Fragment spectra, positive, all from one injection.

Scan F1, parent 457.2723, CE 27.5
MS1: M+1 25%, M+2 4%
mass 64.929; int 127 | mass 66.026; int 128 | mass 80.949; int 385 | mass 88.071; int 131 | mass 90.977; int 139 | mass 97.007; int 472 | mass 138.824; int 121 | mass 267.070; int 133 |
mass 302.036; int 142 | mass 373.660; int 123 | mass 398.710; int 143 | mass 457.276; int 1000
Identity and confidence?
Composition C26H42KO4+; not identified further. Another ion of the same compound would help confirm this. Eluted at 406 s.

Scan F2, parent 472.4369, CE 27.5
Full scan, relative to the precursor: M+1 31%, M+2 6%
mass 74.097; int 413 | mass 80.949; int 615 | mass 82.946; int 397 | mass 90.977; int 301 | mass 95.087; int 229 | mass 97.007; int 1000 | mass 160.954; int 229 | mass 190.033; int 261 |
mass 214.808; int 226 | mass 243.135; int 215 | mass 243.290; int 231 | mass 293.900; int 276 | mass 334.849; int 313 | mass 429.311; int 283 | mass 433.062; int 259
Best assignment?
Best ion formula, uncertain: C28H58NO4+. Much of the strong signal is not assigned to this ion. Eluted at 453 s.

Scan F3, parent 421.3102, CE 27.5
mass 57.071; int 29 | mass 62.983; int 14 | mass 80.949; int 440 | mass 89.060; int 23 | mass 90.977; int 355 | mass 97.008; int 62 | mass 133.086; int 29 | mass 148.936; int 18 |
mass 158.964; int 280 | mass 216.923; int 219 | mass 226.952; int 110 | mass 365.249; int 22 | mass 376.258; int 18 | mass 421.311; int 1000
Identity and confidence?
Fragments with one fitting formula: 133.086 C6H13O3+, 89.060 C4H9O2+. The spectrum may be mixed. Eluted at 453 s.

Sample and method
Source: Homo sapiens
Acquired on: Thermo Q Exactive Orbitrap
Time: day 6
Treatment: adipogenic differentiation cocktail
Strain: TERT-hWA
Method: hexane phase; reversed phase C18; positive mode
Material: Adipocyte spheroids
Extract: hexane phase
Study: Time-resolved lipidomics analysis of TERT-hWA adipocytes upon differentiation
